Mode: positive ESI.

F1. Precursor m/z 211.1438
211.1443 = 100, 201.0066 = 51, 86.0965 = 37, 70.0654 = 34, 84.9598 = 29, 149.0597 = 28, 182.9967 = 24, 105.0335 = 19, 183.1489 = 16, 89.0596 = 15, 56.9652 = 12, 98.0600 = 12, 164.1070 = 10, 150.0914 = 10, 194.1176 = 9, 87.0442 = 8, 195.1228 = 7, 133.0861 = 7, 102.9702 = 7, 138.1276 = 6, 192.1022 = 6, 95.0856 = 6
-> Peaks explained: 183.1489 C10H19N2O+, 105.0335 C7H5O+, 86.0965 C5H12N+, 70.0654 C4H8N+. Composition C11H19N2O2+; not identified further. (p = 0.94). It comes off at 0.6 min.
Chance of each structure for C11H18N2O2 [M+H]+: 13% Cyclo(proline-leucine), CC(C)CC1NC(=O)C2CCCN2C1=O | 87% none of these

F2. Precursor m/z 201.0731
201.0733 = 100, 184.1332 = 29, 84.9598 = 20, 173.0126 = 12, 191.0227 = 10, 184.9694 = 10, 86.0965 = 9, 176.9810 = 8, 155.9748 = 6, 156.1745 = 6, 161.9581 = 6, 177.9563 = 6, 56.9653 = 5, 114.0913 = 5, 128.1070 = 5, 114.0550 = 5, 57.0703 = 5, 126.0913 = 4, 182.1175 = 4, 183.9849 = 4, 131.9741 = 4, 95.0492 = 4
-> Low-mass fragments fit 57.0703 C4H9+. It comes off at 0.7 min.

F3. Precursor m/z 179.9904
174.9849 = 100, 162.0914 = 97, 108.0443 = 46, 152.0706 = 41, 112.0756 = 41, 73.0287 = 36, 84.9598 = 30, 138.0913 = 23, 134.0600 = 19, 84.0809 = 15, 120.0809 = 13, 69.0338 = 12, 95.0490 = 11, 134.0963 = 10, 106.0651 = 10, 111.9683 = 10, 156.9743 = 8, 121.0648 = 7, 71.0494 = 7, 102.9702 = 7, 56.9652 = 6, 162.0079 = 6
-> Reads as inorganic or metal-containing ion. This scan alone may not settle the call. (p = 0.78). It comes off at 0.7 min.

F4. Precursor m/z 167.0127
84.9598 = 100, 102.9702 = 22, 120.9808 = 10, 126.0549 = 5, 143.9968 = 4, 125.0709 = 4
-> Reads as inorganic or metal-containing ion. (p = 0.80). It comes off at 0.7 min.

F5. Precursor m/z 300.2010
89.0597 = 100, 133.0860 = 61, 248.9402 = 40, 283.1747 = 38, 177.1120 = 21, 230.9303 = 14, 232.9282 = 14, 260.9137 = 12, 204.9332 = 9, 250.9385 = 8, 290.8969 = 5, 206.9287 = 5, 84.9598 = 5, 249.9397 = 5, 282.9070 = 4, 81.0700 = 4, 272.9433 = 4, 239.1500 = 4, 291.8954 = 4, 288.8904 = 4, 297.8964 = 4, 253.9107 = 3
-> Peaks explained: 283.1747 C12H27O7+, 133.0860 C6H13O3+, 89.0597 C4H9O2+, 81.0700 C6H9+. [M+NH4]+ of C12H26O7, probably Hexaethylene glycol, OCCOCCOCCOCCOCCOCCO. (p = 0.80). It comes off at 0.7 min.
Chance of each structure for C12H26O7 [M+NH4]+: 80% Hexaethylene glycol, OCCOCCOCCOCCOCCOCCO | 20% none of these

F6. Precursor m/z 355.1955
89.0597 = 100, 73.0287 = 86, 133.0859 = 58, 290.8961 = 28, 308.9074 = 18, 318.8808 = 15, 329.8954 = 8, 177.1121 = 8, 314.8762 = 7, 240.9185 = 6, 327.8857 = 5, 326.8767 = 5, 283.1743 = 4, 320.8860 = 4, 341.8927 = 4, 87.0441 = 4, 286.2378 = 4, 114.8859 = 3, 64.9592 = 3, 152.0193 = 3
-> Fragments: 133.0859 C6H13O3+, 89.0597 C4H9O2+, 73.0287 C3H5O2+. C15H31O9+; most likely C15H30O9 as [M+H]+. No structure assigned. (p = 0.74). It comes off at 0.7 min.
Chance of each structure for C15H30O9 [M+H]+: 27% O=C(O)CCOCCOCCOCCOCCOCCOCCO | 12% O=COCCOCCOCCOCCOCCOCCOCCO (in silico) | 61% none of these

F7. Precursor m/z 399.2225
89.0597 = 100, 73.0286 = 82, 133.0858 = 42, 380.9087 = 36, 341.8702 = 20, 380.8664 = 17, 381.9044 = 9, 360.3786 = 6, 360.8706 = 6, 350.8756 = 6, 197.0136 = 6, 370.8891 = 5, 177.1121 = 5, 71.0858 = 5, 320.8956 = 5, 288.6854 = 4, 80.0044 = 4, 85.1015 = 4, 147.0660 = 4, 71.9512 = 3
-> Ion formula probably C17H35O10+. The call may need more than this one scan. (p = 0.54). It comes off at 0.8 min.
Chance of each structure for C17H34O10 [M+H]+: 7% O=COCCOCCOCCOCCOCCOCCOCCOCCO (in silico) | 7% O=C(O)CCOCCOCCOCCOCCOCCOCCOCCO | 86% none of these

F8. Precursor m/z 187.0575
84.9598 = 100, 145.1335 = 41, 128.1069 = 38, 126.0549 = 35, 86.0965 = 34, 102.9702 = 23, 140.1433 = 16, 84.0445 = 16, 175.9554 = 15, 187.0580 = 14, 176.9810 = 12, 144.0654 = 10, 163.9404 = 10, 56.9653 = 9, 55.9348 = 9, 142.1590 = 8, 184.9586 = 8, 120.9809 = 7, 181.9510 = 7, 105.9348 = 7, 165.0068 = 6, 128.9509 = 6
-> Low-mass fragments fit 84.0445 C4H6NO+. It comes off at 0.8 min.

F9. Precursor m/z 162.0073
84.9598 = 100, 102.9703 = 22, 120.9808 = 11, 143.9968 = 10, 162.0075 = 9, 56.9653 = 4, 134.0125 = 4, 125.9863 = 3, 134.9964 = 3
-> Reads as inorganic or metal-containing ion. (p = 0.80). It comes off at 0.8 min.

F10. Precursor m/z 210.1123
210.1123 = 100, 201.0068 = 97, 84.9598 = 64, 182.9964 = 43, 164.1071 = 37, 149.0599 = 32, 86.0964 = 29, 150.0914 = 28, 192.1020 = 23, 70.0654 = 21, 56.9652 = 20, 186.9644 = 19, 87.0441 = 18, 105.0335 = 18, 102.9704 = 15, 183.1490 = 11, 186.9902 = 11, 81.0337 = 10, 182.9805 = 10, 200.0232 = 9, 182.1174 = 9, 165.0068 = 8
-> Fragments: 164.1071 C10H14NO+, 150.0914 C9H12NO+, 149.0599 C9H9O2+, 86.0964 C5H12N+. Composition C11H16NO3+; not identified further. It comes off at 0.8 min.

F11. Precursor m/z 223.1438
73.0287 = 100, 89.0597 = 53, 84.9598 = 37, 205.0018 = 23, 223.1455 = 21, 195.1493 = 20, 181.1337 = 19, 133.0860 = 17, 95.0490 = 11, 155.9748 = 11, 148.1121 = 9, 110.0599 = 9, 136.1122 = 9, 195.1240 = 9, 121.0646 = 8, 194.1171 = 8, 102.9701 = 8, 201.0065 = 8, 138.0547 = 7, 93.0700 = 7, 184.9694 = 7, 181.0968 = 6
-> Ion formula probably C12H19N2O2+. This scan alone may not settle the call. (p = 0.80). It comes off at 0.8 min.

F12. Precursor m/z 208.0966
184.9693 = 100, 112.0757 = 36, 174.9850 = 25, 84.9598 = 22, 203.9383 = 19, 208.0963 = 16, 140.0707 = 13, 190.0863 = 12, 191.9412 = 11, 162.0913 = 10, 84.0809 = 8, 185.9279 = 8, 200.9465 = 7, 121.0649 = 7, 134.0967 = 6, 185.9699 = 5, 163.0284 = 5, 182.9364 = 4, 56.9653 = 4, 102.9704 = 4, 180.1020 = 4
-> Peaks explained: 190.0863 C11H12NO2+, 162.0913 C10H12NO+, 140.0707 C7H10NO2+, 121.0649 C8H9O+, 112.0757 C6H10NO+, 84.0809 C5H10N+. Ion formula probably C11H14NO3+. Much of the strong signal is not assigned to this ion. It comes off at 0.8 min.

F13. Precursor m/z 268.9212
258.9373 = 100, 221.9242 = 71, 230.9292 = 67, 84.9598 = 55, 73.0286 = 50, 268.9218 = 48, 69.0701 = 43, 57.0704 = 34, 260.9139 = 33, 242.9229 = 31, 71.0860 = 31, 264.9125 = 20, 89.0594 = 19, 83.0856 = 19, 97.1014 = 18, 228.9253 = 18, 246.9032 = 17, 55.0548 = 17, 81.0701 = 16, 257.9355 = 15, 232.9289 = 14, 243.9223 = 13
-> Reads as inorganic or metal-containing ion. This scan alone may not settle the call. (p = 0.78). It comes off at 0.8 min.

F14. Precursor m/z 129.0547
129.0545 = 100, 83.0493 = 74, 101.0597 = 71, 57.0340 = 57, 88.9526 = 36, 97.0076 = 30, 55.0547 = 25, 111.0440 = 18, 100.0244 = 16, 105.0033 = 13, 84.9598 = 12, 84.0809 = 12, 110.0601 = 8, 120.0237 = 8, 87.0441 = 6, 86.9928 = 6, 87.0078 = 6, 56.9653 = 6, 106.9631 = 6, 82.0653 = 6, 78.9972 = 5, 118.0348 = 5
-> Precursor loses H2O to 111.0440, CO to 101.0597, CH2O2 to 83.0493, C2H2O3 to 55.0547. Low-mass fragments fit 111.0440 C6H7O2+, 101.0597 C5H9O2+, 83.0493 C5H7O+, 57.0340 C3H5O+, 55.0547 C4H7+. It comes off at 0.8 min.

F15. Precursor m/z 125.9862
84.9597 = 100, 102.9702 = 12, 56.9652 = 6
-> Likely calcium adduct ion: CaC3H4NO2+. (p = 0.65). It comes off at 0.8 min.

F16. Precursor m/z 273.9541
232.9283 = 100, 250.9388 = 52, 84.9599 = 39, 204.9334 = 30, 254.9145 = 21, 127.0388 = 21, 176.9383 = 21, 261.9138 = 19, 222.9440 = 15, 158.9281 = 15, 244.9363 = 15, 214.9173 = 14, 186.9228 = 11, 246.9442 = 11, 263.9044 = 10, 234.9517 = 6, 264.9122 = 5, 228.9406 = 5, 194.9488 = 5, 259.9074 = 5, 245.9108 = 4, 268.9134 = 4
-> Reads as inorganic or metal-containing ion. (p = 0.80). It comes off at 0.9 min.

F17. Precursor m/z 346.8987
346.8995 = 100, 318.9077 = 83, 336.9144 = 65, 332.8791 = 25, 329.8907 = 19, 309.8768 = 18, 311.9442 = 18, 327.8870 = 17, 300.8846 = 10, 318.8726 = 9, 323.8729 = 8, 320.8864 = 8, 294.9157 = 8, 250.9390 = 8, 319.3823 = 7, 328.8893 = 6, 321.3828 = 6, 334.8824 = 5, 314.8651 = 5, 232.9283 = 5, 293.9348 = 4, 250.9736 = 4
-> Reads as inorganic or metal-containing ion. (p = 0.80). It comes off at 0.9 min.

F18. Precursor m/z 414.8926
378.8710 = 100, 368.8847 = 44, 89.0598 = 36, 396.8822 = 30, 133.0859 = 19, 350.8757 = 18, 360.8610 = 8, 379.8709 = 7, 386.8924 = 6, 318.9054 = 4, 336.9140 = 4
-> Reads as inorganic or metal-containing ion. (p = 0.80). It comes off at 0.9 min.

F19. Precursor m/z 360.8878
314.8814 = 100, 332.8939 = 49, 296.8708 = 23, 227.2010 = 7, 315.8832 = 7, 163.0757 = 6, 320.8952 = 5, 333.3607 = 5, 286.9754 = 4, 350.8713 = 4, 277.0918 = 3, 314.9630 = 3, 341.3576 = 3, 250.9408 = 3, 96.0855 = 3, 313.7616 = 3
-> Reads as inorganic or metal-containing ion. (p = 0.65). It comes off at 0.9 min.

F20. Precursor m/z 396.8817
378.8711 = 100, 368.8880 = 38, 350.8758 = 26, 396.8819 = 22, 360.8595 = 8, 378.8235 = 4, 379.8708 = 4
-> Reads as inorganic or metal-containing ion. (p = 0.80). It comes off at 0.9 min.

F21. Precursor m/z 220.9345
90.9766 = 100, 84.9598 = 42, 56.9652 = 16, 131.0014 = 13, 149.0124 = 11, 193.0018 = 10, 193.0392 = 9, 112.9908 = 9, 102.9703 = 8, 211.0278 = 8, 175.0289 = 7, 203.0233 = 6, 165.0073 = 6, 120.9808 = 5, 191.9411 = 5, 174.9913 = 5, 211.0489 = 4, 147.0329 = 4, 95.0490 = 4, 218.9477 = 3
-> Reads as inorganic or metal-containing ion. This scan alone may not settle the call. (p = 0.78). It comes off at 1.0 min.

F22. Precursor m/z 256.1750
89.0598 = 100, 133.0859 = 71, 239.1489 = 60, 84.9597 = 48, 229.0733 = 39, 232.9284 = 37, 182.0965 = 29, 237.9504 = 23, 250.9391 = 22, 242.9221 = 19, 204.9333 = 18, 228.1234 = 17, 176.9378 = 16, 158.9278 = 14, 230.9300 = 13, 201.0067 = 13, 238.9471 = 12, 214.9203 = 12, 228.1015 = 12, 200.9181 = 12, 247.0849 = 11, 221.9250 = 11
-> Composition C10H26NO6+; not identified further. This scan alone may not settle the call. Much of the strong signal is not assigned to this ion. It comes off at 1.0 min.

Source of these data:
Instrument: Q Exactive
Study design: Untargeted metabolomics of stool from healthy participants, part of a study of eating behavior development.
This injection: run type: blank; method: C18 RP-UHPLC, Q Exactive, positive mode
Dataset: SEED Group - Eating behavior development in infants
